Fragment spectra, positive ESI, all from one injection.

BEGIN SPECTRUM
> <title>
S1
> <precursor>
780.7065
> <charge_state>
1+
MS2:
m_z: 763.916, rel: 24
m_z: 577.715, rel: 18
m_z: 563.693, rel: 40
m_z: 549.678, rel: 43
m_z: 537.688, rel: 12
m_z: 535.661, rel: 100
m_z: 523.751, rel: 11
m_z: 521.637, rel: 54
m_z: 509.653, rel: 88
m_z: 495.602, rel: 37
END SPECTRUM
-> Composition C48H94NO6+; not identified further. This scan alone may not settle the call. RT 69.3 min.

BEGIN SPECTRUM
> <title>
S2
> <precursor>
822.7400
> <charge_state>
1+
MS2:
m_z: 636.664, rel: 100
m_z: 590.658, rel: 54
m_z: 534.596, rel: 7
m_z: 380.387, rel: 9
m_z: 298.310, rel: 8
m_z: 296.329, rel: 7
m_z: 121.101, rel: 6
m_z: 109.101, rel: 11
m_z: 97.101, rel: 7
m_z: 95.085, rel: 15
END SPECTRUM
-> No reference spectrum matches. No formula scored well. Low-mass fragments fit 121.101 C9H13+, 109.101 C8H13+, 97.101 C7H13+, 95.085 C7H11+. RT 69.8 min.

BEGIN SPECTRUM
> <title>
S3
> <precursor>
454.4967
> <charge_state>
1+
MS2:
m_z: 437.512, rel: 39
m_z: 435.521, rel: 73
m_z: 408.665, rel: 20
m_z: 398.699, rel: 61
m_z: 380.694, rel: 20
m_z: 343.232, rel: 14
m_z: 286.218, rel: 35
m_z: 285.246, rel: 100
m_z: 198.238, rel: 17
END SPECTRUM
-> Tentative composition C30H64NO+. This scan alone may not settle the call. RT 69.0 min.

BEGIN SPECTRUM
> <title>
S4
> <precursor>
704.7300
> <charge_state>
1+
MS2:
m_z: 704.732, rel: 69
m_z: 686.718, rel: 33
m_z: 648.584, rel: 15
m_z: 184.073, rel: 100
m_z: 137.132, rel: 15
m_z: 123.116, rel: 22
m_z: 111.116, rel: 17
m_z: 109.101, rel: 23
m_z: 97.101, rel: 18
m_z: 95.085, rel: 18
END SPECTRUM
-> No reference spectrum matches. No formula scored well. Precursor loses H2O to 686.718. Low-mass fragments fit 137.132 C10H17+, 123.116 C9H15+, 111.116 C8H15+, 109.101 C8H13+, 97.101 C7H13+, 95.085 C7H11+. RT 68.9 min.

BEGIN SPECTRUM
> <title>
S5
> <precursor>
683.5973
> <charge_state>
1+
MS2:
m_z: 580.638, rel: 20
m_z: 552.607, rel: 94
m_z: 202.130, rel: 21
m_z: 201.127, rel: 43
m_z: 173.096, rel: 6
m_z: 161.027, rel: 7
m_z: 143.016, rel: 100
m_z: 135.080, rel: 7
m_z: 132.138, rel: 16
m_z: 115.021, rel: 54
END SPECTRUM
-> [M+H]+ of C42H82O4S; a weak lead is octadecyl 3-(3-octadecoxy-3-oxopropyl)sulfanylpropanoate, CCCCCCCCCCCCCCCCCCOC(=O)CCSCCC(=O)OCCCCCCCCCCCCCCCCCC or something close to it. This scan alone may not settle the call. Confidence 0.54. RT 69.7 min.
Assigned peaks: 115.021 = C5H7OS+; 135.080 = C9H11O+; 143.016 = C6H7O2S+; 161.027 = C6H9O3S+; 173.096 = C12H13O+; 201.127 = C14H17O+
Possible structures for C42H82O4S [M+H]+ (probability): octadecyl 3-(3-octadecoxy-3-oxopropyl)sulfanylpropanoate, CCCCCCCCCCCCCCCCCCOC(=O)CCSCCC(=O)OCCCCCCCCCCCCCCCCCC (0.54); other (0.46)

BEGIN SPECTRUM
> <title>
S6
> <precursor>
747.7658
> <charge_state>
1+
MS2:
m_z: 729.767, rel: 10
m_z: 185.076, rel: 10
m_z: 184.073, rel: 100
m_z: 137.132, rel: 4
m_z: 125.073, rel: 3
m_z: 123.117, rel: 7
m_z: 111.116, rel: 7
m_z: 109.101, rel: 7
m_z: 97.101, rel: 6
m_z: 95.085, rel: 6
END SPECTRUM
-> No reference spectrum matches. No formula scored well. Low-mass fragments fit 123.117 C9H15+, 111.116 C8H15+, 109.101 C8H13+, 97.101 C7H13+, 95.085 C7H11+. RT 69.7 min.

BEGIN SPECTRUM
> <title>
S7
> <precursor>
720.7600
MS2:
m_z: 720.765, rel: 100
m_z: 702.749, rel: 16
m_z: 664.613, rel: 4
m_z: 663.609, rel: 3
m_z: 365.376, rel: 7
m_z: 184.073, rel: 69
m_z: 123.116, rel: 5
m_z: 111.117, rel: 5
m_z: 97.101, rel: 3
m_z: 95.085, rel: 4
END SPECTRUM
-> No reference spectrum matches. No formula scored well. Precursor loses H2O to 702.749. Low-mass fragments fit 123.116 C9H15+, 111.117 C8H15+, 95.085 C7H11+. RT 69.7 min.

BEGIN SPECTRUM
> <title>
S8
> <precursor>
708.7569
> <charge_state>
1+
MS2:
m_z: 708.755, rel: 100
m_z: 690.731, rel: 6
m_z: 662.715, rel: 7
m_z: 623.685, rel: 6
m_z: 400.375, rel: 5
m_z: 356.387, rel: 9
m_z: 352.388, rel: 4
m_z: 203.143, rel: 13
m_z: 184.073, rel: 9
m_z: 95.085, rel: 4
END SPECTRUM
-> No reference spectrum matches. No formula scored well. Precursor loses C2H6O to 662.715. Low-mass fragments fit 95.085 C7H11+. RT 69.5 min.

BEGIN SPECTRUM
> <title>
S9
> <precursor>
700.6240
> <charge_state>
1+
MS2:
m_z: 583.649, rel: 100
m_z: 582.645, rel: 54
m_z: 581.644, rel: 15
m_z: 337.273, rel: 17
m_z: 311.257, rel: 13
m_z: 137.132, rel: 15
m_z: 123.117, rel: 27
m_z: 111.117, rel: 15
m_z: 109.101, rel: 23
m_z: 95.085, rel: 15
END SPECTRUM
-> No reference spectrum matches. No formula scored well. Low-mass fragments fit 137.132 C10H17+, 123.117 C9H15+, 111.117 C8H15+, 109.101 C8H13+, 95.085 C7H11+. RT 69.7 min.

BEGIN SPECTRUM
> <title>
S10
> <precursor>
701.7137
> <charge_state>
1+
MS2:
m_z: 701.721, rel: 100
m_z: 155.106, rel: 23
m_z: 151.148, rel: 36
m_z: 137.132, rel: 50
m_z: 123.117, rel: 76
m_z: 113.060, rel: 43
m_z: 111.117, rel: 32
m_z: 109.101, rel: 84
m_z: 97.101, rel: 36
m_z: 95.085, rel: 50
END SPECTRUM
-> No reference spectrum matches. Ranked ion formulas (unconfirmed): C48H93O2+ 0.58. If C48H93O2+: main product ions: 155.106 C9H15O2+, 151.148 C11H19+, 137.132 C10H17+, 123.117 C9H15+, 113.060 C6H9O2+, 111.117 C8H15+, 109.101 C8H13+, 97.101 C7H13+, 95.085 C7H11+. RT 69.3 min.

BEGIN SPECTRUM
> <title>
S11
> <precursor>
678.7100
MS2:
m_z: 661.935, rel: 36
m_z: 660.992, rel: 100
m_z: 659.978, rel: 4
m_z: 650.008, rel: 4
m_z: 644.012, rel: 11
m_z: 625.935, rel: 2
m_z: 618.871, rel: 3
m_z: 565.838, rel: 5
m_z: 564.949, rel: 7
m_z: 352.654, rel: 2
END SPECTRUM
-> Tentative composition C45H92NO2+. This scan alone may not settle the call. RT 69.2 min.

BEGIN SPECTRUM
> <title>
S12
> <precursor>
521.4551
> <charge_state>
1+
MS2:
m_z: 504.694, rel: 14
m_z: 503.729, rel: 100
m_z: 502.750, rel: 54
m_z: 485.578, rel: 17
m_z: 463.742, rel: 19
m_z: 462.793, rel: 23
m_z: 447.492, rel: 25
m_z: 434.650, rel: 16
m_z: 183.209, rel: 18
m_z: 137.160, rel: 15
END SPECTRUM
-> Composition C33H61O4+; not identified further. This scan alone may not settle the call. RT 68.9 min.

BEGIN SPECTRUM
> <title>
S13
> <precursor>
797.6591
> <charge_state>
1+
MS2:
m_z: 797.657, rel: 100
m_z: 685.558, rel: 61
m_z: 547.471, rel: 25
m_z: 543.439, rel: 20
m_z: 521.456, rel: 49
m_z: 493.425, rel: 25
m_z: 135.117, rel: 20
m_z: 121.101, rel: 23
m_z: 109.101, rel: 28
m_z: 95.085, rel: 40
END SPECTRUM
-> Composition C49H90NaO6+; not identified further. Class: Glycerolipids. Confidence 0.91. RT 69.0 min.
Assigned peaks: 95.085 = C7H11+; 109.101 = C8H13+; 121.101 = C9H13+; 135.117 = C10H15+; 493.425 = C31H57O4+; 797.657 = precursor

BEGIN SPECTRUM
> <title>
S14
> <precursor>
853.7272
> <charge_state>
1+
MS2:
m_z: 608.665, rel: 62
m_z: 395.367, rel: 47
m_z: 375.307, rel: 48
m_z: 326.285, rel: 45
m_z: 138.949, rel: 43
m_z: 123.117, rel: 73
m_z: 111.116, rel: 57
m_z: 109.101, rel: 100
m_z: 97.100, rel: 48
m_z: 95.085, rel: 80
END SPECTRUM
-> Tentative composition C55H97O6+. RT 69.0 min.

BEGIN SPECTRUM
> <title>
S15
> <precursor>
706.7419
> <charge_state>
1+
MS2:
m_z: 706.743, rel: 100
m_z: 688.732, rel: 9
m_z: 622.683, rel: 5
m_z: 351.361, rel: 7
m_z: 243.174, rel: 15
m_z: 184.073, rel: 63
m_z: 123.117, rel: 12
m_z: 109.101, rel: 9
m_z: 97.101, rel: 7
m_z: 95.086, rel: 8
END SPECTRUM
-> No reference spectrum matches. No formula scored well. Precursor loses H2O to 688.732. Low-mass fragments fit 123.117 C9H15+, 109.101 C8H13+, 97.101 C7H13+, 95.086 C7H11+. RT 69.6 min.

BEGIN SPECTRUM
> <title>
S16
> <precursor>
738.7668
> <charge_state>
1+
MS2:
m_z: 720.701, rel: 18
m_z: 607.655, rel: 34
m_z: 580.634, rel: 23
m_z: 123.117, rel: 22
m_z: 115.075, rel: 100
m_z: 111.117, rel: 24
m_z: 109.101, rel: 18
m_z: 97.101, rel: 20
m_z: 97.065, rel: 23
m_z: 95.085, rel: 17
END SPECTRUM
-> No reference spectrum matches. No formula scored well. Low-mass fragments fit 123.117 C9H15+, 111.117 C8H15+, 109.101 C8H13+, 97.101 C7H13+, 95.085 C7H11+. RT 69.4 min.

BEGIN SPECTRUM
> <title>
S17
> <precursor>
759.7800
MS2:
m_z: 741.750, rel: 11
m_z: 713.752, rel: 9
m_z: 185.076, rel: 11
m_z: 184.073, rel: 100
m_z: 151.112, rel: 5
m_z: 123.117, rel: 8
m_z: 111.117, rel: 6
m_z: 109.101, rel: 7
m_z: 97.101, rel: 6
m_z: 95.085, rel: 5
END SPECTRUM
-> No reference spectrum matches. No formula scored well. Low-mass fragments fit 151.112 C10H15O+, 123.117 C9H15+, 111.117 C8H15+, 109.101 C8H13+, 97.101 C7H13+, 95.085 C7H11+. RT 69.1 min.

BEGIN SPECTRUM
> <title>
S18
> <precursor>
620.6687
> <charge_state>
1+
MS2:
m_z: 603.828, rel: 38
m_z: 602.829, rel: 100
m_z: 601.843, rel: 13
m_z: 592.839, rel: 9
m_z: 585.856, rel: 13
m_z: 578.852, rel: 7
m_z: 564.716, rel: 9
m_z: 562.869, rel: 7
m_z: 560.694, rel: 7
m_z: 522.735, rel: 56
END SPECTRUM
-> Likely inorganic or metal-containing ion. Confidence 0.65. RT 68.9 min.

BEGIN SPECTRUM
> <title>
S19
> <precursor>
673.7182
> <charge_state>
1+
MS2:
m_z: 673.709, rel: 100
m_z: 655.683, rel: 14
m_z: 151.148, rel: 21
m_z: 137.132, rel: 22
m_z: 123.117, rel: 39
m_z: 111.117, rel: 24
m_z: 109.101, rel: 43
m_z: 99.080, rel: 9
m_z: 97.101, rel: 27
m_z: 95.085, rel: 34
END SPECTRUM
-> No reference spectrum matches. Ranked ion formulas (unconfirmed): C47H93O+ 0.48. Low-mass fragments fit 151.148 C11H19+, 137.132 C10H17+, 123.117 C9H15+, 111.117 C8H15+, 109.101 C8H13+, 97.101 C7H13+, 95.085 C7H11+. RT 69.4 min.

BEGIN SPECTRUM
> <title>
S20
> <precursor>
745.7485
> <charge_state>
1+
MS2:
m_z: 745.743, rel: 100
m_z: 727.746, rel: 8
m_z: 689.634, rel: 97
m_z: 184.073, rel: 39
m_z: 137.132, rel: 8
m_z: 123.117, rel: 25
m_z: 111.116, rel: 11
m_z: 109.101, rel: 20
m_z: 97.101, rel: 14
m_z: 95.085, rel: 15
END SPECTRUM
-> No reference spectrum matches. No formula scored well. Low-mass fragments fit 137.132 C10H17+, 123.117 C9H15+, 111.116 C8H15+, 109.101 C8H13+, 97.101 C7H13+, 95.085 C7H11+. RT 69.0 min.

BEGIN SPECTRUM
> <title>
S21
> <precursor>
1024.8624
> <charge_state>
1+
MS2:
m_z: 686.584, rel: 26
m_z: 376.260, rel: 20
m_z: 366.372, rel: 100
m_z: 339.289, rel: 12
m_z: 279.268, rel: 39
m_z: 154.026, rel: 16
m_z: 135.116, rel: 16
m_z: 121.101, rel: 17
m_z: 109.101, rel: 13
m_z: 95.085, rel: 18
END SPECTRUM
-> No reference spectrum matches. No formula scored well. Low-mass fragments fit 135.116 C10H15+, 121.101 C9H13+, 109.101 C8H13+, 95.085 C7H11+. RT 69.5 min.

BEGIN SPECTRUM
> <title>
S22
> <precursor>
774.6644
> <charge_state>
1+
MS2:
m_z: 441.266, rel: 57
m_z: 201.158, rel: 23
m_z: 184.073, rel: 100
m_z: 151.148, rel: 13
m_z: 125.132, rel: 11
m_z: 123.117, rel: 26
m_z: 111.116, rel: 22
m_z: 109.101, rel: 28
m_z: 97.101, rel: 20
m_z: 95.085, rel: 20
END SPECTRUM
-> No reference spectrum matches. No formula scored well. Low-mass fragments fit 151.148 C11H19+, 125.132 C9H17+, 123.117 C9H15+, 111.116 C8H15+, 109.101 C8H13+, 97.101 C7H13+, 95.085 C7H11+. RT 69.2 min.

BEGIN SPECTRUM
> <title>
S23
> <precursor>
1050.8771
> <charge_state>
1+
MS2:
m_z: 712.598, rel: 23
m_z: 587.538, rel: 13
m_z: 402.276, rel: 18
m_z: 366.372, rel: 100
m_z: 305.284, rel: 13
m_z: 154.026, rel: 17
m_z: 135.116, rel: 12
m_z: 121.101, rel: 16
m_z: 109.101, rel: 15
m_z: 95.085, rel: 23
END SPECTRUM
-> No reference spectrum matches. No formula scored well. Low-mass fragments fit 135.116 C10H15+, 121.101 C9H13+, 109.101 C8H13+, 95.085 C7H11+. RT 69.6 min.

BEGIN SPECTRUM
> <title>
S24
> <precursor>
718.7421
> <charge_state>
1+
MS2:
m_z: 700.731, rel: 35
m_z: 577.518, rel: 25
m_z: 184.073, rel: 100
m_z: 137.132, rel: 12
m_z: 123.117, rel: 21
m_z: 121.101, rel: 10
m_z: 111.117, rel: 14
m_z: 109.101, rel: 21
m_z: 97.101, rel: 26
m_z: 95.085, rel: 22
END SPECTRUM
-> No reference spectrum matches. No formula scored well. Precursor loses H2O to 700.731. Low-mass fragments fit 137.132 C10H17+, 123.117 C9H15+, 121.101 C9H13+, 111.117 C8H15+, 109.101 C8H13+, 97.101 C7H13+, 95.085 C7H11+. RT 69.4 min.

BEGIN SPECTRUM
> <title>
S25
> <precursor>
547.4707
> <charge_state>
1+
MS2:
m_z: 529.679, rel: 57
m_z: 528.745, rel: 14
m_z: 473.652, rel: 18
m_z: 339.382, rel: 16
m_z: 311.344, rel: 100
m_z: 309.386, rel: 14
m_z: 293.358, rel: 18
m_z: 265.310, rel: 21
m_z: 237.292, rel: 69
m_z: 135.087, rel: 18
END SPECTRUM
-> Composition C35H63O4+; not identified further. This scan alone may not settle the call. RT 69.0 min.

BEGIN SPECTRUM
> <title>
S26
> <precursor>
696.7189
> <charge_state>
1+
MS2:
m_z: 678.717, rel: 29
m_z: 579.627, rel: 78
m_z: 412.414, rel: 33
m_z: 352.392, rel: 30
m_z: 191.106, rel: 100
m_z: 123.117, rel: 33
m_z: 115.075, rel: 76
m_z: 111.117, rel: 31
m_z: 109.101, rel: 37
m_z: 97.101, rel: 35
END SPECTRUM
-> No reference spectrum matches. Ranked ion formulas (unconfirmed): C45H94NO3+ 0.44. Low-mass fragments fit 123.117 C9H15+, 111.117 C8H15+, 109.101 C8H13+, 97.101 C7H13+. RT 69.0 min.

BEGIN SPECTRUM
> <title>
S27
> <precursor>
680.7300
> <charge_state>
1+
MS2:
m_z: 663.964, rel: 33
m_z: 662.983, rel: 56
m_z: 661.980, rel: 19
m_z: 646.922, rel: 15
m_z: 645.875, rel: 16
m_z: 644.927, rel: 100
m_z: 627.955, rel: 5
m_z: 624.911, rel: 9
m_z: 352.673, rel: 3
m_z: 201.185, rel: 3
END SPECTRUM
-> Likely inorganic or metal-containing ion. Confidence 0.65. RT 69.1 min.

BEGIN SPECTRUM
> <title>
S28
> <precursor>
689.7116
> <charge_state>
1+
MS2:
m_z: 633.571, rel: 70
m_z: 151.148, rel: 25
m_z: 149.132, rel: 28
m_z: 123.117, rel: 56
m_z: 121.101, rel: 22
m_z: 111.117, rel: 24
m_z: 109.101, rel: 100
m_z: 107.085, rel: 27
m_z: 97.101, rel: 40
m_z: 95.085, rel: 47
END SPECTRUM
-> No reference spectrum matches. No formula scored well. Low-mass fragments fit 151.148 C11H19+, 149.132 C11H17+, 123.117 C9H15+, 121.101 C9H13+, 111.117 C8H15+, 109.101 C8H13+, 107.085 C8H11+, 97.101 C7H13+, 95.085 C7H11+. RT 69.4 min.

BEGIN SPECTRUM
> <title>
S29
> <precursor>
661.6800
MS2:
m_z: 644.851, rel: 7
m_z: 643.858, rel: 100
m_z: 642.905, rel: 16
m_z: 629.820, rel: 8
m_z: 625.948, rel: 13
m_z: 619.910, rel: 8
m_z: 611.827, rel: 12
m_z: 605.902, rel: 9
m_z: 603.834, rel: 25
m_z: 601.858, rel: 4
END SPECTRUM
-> Likely inorganic or metal-containing ion. Confidence 0.65. RT 69.5 min.

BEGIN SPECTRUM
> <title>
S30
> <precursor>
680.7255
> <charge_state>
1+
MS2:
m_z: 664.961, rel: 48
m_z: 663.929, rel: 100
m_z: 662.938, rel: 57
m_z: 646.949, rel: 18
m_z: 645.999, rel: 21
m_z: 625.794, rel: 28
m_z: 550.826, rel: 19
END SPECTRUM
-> Likely inorganic or metal-containing ion. This scan alone may not settle the call. Confidence 0.72. RT 68.9 min.

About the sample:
Source: Homo sapiens
MS platform: LTQ Orbitrap Velos
Run details: time: 12 h; treatment: mock infection; material: primary human airway epithelial cells; method: lipidomics LC-MS/MS positive mode, HSS T3 column, LTQ Orbitrap Velos
Title: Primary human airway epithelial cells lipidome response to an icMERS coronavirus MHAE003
